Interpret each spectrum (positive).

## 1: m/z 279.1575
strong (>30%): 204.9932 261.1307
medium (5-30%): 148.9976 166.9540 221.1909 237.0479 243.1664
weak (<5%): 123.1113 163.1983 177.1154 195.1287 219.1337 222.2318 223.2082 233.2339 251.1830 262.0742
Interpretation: The ion is C16H23O4+. This scan alone may not settle the call. Much of the strong signal is not assigned to this ion. Elutes at 84.9 min.

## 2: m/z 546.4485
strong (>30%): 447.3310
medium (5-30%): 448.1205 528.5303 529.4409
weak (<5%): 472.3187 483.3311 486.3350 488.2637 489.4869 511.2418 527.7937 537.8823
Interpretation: Ion formula probably C34H60NO4+. This scan alone may not settle the call. Elutes at 84.9 min.
Peaks: 447.3310 = C27H45NO4+•

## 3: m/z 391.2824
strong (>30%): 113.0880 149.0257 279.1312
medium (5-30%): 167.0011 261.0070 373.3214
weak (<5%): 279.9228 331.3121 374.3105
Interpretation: Ion formula probably C24H39O4+. This scan alone may not settle the call. Much of the strong signal is not assigned to this ion. Elutes at 85.0 min.

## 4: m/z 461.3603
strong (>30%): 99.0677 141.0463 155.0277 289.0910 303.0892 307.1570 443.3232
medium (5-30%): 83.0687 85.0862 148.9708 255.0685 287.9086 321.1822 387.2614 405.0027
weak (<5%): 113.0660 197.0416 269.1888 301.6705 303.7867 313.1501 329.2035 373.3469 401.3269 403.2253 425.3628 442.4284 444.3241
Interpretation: The ion is C29H49O4+. This scan alone may not settle the call. Much of the strong signal is not assigned to this ion. Elutes at 85.1 min.

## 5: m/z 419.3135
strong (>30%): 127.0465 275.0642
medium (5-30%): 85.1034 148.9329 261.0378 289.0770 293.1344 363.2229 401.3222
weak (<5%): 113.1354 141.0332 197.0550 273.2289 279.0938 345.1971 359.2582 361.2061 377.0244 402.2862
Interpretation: Ion formula probably C26H43O4+. This scan alone may not settle the call. Much of the strong signal is not assigned to this ion. Elutes at 85.1 min.

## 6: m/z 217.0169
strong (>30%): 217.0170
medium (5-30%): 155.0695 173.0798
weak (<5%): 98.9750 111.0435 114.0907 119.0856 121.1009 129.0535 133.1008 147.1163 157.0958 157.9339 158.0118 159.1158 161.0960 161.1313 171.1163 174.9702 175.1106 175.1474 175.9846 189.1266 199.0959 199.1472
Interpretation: Neutral losses: C3H6 to 174.9702. Small ions: 111.0435 C6H7O2+. No confident formula. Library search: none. Elutes at 85.1 min.

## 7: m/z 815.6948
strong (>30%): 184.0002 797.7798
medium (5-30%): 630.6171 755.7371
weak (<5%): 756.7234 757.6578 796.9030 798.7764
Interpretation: Ion formula probably C47H96N2O6P+. This scan alone may not settle the call. Elutes at 85.2 min.
Peaks: 184.0002 = C3H7NO6P+ | 630.6171 = C42H80NO2+ | 757.6578 = C44H90N2O5P+ loss of C3H6O

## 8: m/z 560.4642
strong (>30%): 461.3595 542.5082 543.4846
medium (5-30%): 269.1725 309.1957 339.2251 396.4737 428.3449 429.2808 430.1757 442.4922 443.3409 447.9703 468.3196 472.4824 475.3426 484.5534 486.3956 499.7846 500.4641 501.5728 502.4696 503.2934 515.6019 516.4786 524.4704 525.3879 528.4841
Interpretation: Ion formula probably C35H62NO4+. This scan alone may not settle the call. Elutes at 85.2 min.

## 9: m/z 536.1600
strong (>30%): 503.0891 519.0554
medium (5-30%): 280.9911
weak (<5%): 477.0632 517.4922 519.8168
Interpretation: Reads as siloxane background ion. This scan alone may not settle the call. Elutes at 85.5 min.

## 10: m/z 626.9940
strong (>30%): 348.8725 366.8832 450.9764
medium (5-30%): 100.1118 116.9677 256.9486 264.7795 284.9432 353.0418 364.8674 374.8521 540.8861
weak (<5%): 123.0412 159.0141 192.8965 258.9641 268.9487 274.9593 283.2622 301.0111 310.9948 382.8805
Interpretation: Reads as inorganic or metal-containing ion. Elutes at 85.5 min.

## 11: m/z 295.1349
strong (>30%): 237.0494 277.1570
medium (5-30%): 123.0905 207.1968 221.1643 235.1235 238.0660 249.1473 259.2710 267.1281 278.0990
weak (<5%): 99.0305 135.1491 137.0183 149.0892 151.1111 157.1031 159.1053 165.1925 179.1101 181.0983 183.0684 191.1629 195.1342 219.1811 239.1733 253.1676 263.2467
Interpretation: Reads as siloxane background ion. This scan alone may not settle the call. Elutes at 85.7 min.

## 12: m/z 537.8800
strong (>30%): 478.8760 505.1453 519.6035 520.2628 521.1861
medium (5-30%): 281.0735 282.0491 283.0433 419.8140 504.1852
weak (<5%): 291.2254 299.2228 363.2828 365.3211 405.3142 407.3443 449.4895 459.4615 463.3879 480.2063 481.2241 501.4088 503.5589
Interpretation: Reads as inorganic or metal-containing ion. This scan alone may not settle the call. Elutes at 85.9 min.

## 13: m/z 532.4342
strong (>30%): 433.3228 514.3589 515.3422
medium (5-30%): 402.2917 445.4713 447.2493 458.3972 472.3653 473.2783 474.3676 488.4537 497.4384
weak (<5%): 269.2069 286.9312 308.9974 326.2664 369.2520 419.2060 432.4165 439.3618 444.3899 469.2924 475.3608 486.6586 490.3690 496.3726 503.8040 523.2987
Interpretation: Ion formula probably C33H58NO4+. This scan alone may not settle the call. Much of the strong signal is not assigned to this ion. Elutes at 85.9 min.

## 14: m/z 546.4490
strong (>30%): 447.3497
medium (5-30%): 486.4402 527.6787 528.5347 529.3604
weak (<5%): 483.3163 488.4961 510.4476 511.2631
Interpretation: Ion formula probably C34H60NO4+. This scan alone may not settle the call. Elutes at 86.0 min.

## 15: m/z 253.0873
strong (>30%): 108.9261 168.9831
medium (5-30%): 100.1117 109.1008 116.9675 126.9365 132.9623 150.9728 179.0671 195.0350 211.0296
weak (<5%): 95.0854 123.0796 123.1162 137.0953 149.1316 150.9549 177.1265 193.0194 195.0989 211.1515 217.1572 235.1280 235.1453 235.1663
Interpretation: Small ions: 109.1008 C8H13+. No confident formula. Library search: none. Elutes at 86.0 min.

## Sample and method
Organism or sample type: Mus musculus
Instrument: LTQ Orbitrap Velos
Material: lung
Time: 4 days
Method: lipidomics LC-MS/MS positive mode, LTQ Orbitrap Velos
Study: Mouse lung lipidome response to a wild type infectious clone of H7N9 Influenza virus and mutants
